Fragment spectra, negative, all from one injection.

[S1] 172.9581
m=154.9475 h=1000 [C2H3O4S2- (loss of H2O)]
m=115.7335 h=83
m=76.9703 h=276 [CHO2S- (loss of CH4O3S)]
m=75.7645 h=86
m=75.3512 h=90
m=47.3148 h=87
m=40.6261 h=77
Which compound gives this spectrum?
Composition C2H5O5S2-; not identified further. A better scan would help confirm this. It comes off at 10.2 min. Energy setting: 77.

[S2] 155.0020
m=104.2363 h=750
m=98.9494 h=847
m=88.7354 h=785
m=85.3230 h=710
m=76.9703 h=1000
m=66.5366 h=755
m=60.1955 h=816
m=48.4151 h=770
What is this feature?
Ion formula probably C3H7O5S-. A better scan would help confirm this. Much of the strong signal is not assigned to this ion. It comes off at 10.1 min. Energy setting: 77.

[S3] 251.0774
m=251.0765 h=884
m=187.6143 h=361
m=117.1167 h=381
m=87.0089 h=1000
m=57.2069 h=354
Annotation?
Composition C9H15O8-; not identified further. A better scan would help confirm this. It comes off at 10.1 min. Energy setting: 77.

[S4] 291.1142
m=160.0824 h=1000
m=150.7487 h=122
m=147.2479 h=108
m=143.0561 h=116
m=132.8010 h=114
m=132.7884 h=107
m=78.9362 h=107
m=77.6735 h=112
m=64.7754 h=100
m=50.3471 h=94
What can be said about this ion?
Ion formula probably C18H15N2O2-. Much of the strong signal is not assigned to this ion. It comes off at 10.2 min. Energy setting: 77.

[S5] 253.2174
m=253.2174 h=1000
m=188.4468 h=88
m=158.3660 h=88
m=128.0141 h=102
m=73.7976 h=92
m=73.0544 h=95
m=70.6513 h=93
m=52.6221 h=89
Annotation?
Composition C16H29O2-; not identified further. A better scan would help confirm this. It comes off at 10.2 min. Energy setting: 77.

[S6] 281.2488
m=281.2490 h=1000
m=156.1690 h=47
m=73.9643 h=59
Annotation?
Composition C18H33O2-; not identified further. A better scan would help confirm this. It comes off at 10.1 min. Energy setting: 77.

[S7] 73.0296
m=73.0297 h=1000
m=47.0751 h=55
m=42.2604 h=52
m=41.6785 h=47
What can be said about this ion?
Ion formula probably C3H5O2-. A better scan would help confirm this. It comes off at 10.2 min. Energy setting: 77.

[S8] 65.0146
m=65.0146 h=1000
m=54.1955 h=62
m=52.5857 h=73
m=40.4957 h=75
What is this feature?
Composition C3HN2-; not identified further. A better scan would help confirm this. It comes off at 10.1 min. Energy setting: 77.

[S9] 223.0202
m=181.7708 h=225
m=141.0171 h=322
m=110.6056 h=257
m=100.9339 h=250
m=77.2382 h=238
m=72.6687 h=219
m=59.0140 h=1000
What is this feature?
Reads as salt cluster ion (C6H9O6Na2-). A better scan would help confirm this. It comes off at 10.1 min. Energy setting: 77.

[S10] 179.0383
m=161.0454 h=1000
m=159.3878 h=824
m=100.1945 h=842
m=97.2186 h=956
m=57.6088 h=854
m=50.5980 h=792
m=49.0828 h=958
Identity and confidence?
Composition C6H11O4S-; not identified further. A better scan would help confirm this. Much of the strong signal is not assigned to this ion. It comes off at 10.2 min. Energy setting: 77.

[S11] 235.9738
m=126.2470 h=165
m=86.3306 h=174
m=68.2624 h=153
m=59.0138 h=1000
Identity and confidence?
Likely inorganic or metal-containing ion. A better scan would help confirm this. It comes off at 10.2 min. Energy setting: 77.

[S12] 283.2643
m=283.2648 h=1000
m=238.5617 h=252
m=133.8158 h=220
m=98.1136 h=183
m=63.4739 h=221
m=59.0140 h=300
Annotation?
Composition C18H35O2-; not identified further. A better scan would help confirm this. It comes off at 10.2 min. Energy setting: 77.

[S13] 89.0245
m=89.0245 h=1000 [precursor]
m=59.9983 h=102
m=43.0191 h=337 [C2H3O- (loss of CH2O2)]
Best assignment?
Composition C3H5O3-; not identified further. A better scan would help confirm this. It comes off at 10.2 min. Energy setting: 77.

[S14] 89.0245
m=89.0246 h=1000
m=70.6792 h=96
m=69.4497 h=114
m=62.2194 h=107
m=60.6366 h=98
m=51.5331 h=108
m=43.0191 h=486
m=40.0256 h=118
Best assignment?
Composition C3H5O3-; not identified further. A better scan would help confirm this. It comes off at 10.2 min. Energy setting: 77.

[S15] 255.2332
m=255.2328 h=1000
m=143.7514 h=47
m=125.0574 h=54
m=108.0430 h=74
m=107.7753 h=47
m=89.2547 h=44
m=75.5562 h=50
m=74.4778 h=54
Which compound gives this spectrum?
Composition C16H31O2-; not identified further. A better scan would help confirm this. It comes off at 10.1 min. Energy setting: 77.

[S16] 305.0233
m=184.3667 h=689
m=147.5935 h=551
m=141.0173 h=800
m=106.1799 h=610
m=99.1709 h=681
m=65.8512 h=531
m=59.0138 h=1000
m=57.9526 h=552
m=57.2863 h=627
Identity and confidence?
Reads as salt cluster ion (C8H12O8Na3-). A better scan would help confirm this. It comes off at 10.2 min. Energy setting: 77.

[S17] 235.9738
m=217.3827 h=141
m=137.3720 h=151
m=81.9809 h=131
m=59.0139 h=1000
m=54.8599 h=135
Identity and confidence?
Likely inorganic or metal-containing ion. A better scan would help confirm this. It comes off at 10.1 min. Energy setting: 77.

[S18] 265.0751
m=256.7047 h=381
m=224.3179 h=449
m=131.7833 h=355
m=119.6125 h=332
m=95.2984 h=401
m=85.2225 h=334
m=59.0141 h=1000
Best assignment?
Composition C10H17O6S-; not identified further. A better scan would help confirm this. Much of the strong signal is not assigned to this ion. It comes off at 10.1 min. Energy setting: 77.

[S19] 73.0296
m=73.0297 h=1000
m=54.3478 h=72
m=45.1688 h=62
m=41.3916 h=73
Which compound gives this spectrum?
Ion formula probably C3H5O2-. A better scan would help confirm this. It comes off at 10.3 min. Energy setting: 77.

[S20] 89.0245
m=89.0244 h=1000 [precursor]
m=75.2007 h=102
m=63.2909 h=98
m=55.9830 h=93
m=43.0190 h=476 [C2H3O- (loss of CH2O2)]
m=42.5431 h=92
Annotation?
Composition C3H5O3-; not identified further. A better scan would help confirm this. It comes off at 10.1 min. Energy setting: 77.

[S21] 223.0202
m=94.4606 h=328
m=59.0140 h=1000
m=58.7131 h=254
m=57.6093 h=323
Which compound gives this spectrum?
Reads as salt cluster ion (C6H9O6Na2-). A better scan would help confirm this. It comes off at 10.2 min. Energy setting: 77.

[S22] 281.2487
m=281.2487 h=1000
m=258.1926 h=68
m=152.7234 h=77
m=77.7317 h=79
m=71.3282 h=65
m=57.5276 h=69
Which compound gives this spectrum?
Composition C18H33O2-; not identified further. A better scan would help confirm this. It comes off at 10.2 min. Energy setting: 77.

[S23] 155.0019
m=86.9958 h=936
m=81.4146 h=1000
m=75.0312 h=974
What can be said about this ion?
Ion formula probably C3H7O5S-. A better scan would help confirm this. It comes off at 10.2 min. Energy setting: 77.

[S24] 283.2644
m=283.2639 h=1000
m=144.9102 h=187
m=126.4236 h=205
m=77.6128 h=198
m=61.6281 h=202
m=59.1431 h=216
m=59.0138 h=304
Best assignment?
Composition C18H35O2-; not identified further. A better scan would help confirm this. It comes off at 10.2 min. Energy setting: 77.

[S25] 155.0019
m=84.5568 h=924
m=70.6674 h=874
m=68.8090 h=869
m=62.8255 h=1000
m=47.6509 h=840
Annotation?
Ion formula probably C3H7O5S-. A better scan would help confirm this. Much of the strong signal is not assigned to this ion. It comes off at 10.1 min. Energy setting: 77.

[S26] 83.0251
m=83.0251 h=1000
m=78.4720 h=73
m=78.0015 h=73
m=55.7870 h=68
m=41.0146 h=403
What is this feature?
Likely formula C3H4N2O ([M-H]-, ion C3H3N2O-). A better scan would help confirm this. It comes off at 10.2 min. Energy setting: 77.
Possible structures for C3H4N2O [M-H]- (probability): 1,3-Dihydroimidazol-2-one, O=c1[nH]cc[nH]1 (0.26); Cyanoacetamide, N#CCC(N)=O (0.06); something else (0.68)

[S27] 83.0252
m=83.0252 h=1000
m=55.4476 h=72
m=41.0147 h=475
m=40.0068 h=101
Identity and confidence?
Likely formula C3H4N2O ([M-H]-, ion C3H3N2O-). It comes off at 10.1 min. Energy setting: 77.
Possible structures for C3H4N2O [M-H]- (probability): N-cyanoacetamide, CC(=O)NC#N (0.45); something else (0.55)

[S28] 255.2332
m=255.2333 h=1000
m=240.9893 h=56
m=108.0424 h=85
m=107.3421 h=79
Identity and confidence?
Composition C16H31O2-; not identified further. A better scan would help confirm this. It comes off at 10.2 min. Energy setting: 77.

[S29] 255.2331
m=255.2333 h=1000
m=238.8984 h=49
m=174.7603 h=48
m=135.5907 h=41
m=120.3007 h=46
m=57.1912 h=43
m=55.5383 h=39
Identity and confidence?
Composition C16H31O2-; not identified further. A better scan would help confirm this. It comes off at 10.3 min. Energy setting: 77.

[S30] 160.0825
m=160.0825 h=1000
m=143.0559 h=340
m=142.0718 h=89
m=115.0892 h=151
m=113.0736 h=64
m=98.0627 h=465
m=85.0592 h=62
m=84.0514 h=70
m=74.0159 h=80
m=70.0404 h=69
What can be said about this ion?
Mass differences fit NH3 to 143.0559, H2O to 142.0718. It comes off at 10.2 min. Energy setting: 77.

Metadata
Organism or sample type: Escherichia coli
MS platform: Thermo Orbitrap Exploris 240
This injection: time: 0 h; material: bacterial cell pellet; strain: clinical isolate; treatment: untreated growth control
Study: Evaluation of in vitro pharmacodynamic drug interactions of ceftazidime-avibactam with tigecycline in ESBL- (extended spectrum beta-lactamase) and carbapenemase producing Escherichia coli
